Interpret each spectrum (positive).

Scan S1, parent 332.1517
120.081 6 C8H10N+
137.059 25 C8H9O2+
139.038 6 C7H7O3+
149.060 100 C9H9O2+
150.068 7
151.037 4
167.072 32 C12H9N+•
168.074 8
179.108 5
200.105 4
211.074 5 C14H11O2+
216.082 5 C16H10N+
223.167 4
297.128 4
313.069 6
Annotation: C18H22NO5+; most likely C18H21NO5 as [M+H]+. No structure assigned. This scan alone may not settle the call. Estimated probability 0.78. Retention time: 127 s.

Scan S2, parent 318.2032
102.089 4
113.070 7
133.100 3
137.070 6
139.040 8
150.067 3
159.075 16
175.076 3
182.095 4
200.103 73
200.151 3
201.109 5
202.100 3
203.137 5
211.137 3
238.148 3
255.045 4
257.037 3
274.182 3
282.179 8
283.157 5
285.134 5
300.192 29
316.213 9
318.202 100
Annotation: Neutral losses: H2O to 300.192. Candidate ion formulas, none certain: C14H28N3O5+ (66% of fragment height). Top candidate: [M+H]+ of C14H27N3O5. Under C14H28N3O5+: fragments: 300.192 C14H26N3O4+, 282.179 C14H24N3O3+, 200.103 C8H14N3O3+, 175.076 C11H11O2+, 159.075 C6H11N2O3+, 139.040 C7H7O3+, 137.070 C7H9N2O+, 133.100 C10H13+, 113.070 C5H9N2O+. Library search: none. Retention time: 128 s.

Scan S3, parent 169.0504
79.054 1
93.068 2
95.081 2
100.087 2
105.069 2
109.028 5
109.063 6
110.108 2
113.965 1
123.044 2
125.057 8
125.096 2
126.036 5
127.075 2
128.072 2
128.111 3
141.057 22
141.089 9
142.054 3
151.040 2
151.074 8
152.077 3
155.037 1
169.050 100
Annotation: Composition C8H9O4+; not identified further. This scan alone may not settle the call. Retention time: 128 s.

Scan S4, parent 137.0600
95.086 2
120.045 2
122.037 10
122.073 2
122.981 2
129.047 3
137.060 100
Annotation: Ion formula probably C8H9O2+. Retention time: 128 s.

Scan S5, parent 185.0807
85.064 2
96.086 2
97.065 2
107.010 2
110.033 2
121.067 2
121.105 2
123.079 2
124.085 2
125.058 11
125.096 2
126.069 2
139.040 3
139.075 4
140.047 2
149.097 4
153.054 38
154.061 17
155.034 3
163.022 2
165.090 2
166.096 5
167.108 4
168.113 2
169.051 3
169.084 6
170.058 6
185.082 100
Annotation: Composition C9H13O4+; not identified further. This scan alone may not settle the call. Retention time: 130 s.

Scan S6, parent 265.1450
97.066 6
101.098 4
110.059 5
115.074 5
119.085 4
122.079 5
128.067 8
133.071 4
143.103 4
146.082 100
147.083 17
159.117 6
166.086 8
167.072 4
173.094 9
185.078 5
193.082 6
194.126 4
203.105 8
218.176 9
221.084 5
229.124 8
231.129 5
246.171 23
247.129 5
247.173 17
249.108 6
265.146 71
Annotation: Small ions: 159.117 C12H15+. Formula: undetermined. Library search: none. Retention time: 130 s.

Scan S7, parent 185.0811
95.084 2 C7H11+ (loss of C2H2O4)
107.087 3
108.093 2
109.063 2
110.036 9 C6H6O2+•
123.043 2 C7H7O2+ (loss of C2H6O2)
123.082 4 C8H11O+ (loss of CH2O3)
125.060 18 C7H9O2+ (loss of C2H4O2)
125.103 2
126.063 3
128.087 2
133.980 2
139.076 2 C8H11O2+ (loss of CH2O2)
149.091 3
151.077 2
153.056 40
154.063 22 C8H10O3+•
155.066 3
167.068 4
167.105 7
169.076 2
169.098 2
170.057 2
185.081 100 C9H13O4+ precursor
Annotation: C9H13O4+; most likely C9H12O4 as [M+H]+. No structure assigned. This scan alone may not settle the call. Estimated probability 0.88. Retention time: 131 s.
Chance of each structure for C9H12O4 [M+H]+: 3,4,5-Trimethoxyphenol, COc1cc(O)cc(OC)c1OC (27%) | 2,4,5-trimethoxyphenol, COc1cc(OC)c(OC)cc1O (7%) | 2,3,5-trimethoxyphenol, COc1cc(O)c(OC)c(OC)c1 (5%) | something else (61%)

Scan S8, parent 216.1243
96.084 4
99.043 8
100.084 5
140.022 5
142.123 5 C8H16NO+ (loss of C2H2O3)
143.031 5
143.105 5 C8H15O2+ (loss of C2H3NO2)
151.110 7
153.099 5
157.083 4
158.117 5 C8H16NO2+ (loss of C2H2O2)
163.075 13 C10H11O2+ (loss of 2 H2O + NH3)
164.072 4
171.101 5 C9H15O3+ (loss of CH3NO)
181.051 4
181.086 44 C10H13O3+ (loss of H2O + NH3)
181.124 7
182.091 6
183.091 5
192.033 4
197.072 5
197.114 7
199.096 100 C10H15O4+ (loss of NH3)
200.099 9
216.125 13 C10H18NO4+ precursor
Annotation: Composition C10H18NO4+; not identified further. This scan alone may not settle the call. Estimated probability 0.96. Retention time: 133 s.

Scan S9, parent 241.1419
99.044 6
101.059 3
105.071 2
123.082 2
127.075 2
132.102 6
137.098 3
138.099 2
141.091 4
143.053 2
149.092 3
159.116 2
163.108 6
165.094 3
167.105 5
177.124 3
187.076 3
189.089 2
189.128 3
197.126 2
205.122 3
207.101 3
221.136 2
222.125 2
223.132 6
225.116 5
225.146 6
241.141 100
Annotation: Ion formula probably C13H21O4+. This scan alone may not settle the call. Retention time: 145 s.

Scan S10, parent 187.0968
93.070 5 C7H9+ (loss of C2H6O4)
95.085 18 C7H11+ (loss of C2H4O4)
105.069 5 C8H9+ (loss of CH6O4)
107.087 3
111.079 4 C7H11O+ (loss of C2H4O3)
117.073 4
123.080 69 C8H11O+ (loss of CH2O2 + H2O)
124.083 8
135.079 5
141.092 17 C8H13O2+ (loss of CH2O2)
151.076 23 C9H11O2+ (loss of 2 H2O)
153.092 10
159.099 5
168.107 4
169.088 42
170.089 4
171.103 9
187.098 100 C9H15O4+ precursor
Annotation: C9H15O4+; most likely C9H14O4 as [M+H]+. No structure assigned. Estimated probability 0.90. Retention time: 146 s.

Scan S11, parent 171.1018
83.084 6
91.056 5
91.076 8 C4H11O2+ (loss of C5H4O)
93.071 34 C7H9+ (loss of C2H6O3)
94.070 6
95.048 7 C6H7O+ (loss of C3H8O2)
99.046 5
107.087 38
108.091 11
111.045 7
111.079 20
112.084 5
115.967 8
124.083 8
125.095 31 C8H13O+ (loss of CH2O2)
130.094 10
130.121 8
131.050 10
135.081 46 C9H11O+ (loss of 2 H2O)
143.076 8
152.076 14
153.090 100 C9H13O2+ (loss of H2O)
153.129 11
154.095 13
168.070 7
171.102 50 C9H15O3+ precursor
Annotation: Composition C9H15O3+; not identified further. This scan alone may not settle the call. Estimated probability 0.94. Retention time: 152 s.

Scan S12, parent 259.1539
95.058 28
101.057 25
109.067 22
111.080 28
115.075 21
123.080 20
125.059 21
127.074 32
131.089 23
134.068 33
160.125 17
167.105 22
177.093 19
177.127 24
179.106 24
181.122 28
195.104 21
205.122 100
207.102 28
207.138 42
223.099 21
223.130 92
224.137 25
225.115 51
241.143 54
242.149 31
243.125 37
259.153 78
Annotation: C13H23O5+; most likely C13H22O5 as [M+H]+. No structure assigned. Retention time: 153 s.

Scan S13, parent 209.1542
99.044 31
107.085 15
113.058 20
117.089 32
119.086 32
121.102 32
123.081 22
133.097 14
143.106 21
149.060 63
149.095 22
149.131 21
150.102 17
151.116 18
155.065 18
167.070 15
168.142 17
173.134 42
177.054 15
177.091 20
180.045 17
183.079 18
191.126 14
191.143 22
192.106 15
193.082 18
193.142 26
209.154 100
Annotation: Composition C13H21O2+; not identified further. This scan alone may not settle the call. Retention time: 154 s.

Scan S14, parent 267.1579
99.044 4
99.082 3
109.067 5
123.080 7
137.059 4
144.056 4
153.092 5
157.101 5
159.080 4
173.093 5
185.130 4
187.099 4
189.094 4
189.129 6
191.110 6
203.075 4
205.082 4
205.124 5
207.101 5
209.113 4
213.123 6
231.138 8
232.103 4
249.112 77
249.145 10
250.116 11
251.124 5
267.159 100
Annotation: Ion formula probably C15H23O4+. Retention time: 154 s.

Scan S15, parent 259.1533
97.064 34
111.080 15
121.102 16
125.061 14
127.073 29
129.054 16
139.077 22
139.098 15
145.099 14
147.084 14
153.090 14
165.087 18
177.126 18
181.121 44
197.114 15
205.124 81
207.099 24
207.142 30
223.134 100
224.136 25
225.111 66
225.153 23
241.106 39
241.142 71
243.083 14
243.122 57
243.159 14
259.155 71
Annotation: C13H23O5+; most likely C13H22O5 as [M+H]+. No structure assigned. Retention time: 155 s.

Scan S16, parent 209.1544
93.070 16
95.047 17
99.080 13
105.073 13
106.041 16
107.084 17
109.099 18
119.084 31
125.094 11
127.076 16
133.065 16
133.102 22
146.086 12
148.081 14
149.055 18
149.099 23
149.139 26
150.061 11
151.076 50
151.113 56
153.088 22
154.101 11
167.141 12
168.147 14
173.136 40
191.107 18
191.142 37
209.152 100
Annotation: Composition C13H21O2+; not identified further. Retention time: 156 s.

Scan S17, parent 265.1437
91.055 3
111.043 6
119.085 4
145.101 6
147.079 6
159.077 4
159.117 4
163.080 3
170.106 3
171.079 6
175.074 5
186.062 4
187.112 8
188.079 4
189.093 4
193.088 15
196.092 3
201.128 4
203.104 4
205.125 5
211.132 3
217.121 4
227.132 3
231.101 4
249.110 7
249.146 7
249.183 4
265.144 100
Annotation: Composition C15H21O4+; not identified further. Retention time: 158 s.

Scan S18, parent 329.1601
107.049 100 C7H7O+
108.053 12
145.063 14
149.057 16
149.095 46 C10H13O+
151.040 11
165.129 9
173.060 54 C11H9O2+
173.098 13
174.064 14
185.065 9 C5H13O7+
185.095 13 C13H13O+
189.128 10 C13H17O+
197.097 18 C14H13O+
203.108 14 C13H15O2+
215.075 10
215.106 37 C14H15O2+
227.101 11
233.078 20
233.113 29
257.118 18 C16H17O3+ (loss of H8O4)
269.105 10
275.130 30
275.199 13
277.119 19
293.209 12
313.146 12
327.192 11
Annotation: Ion formula probably C16H25O7+. This scan alone may not settle the call. Estimated probability 0.72. Retention time: 161 s.

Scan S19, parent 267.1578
109.028 2 C6H5O2+
125.062 2
139.078 2
147.083 2
147.120 2
149.093 2
157.090 1
167.065 1
167.107 2 C10H15O2+
174.097 1
175.108 1
185.124 3
191.102 4
192.115 1
203.141 2
206.096 1
213.109 4
221.153 6 C14H21O2+ (loss of CH2O2)
231.137 9 C15H19O2+ (loss of 2 H2O)
237.084 1
248.133 2
249.113 5
249.147 20 C15H21O3+ (loss of H2O)
250.147 3
251.136 3
265.114 2
265.139 2
267.158 100 C15H23O4+ precursor
Annotation: C15H23O4+; most likely C15H22O4 as [M+H]+. No structure assigned. Estimated probability 0.81. Retention time: 161 s.
Chance of each structure for C15H22O4 [M+H]+: CC1=COC2OC3(C)CCC4C(C)CCC1C24OO3 (14%) | something else (86%)

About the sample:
Organism listed for the study: Homo sapiens
MS platform: maXis
Preparation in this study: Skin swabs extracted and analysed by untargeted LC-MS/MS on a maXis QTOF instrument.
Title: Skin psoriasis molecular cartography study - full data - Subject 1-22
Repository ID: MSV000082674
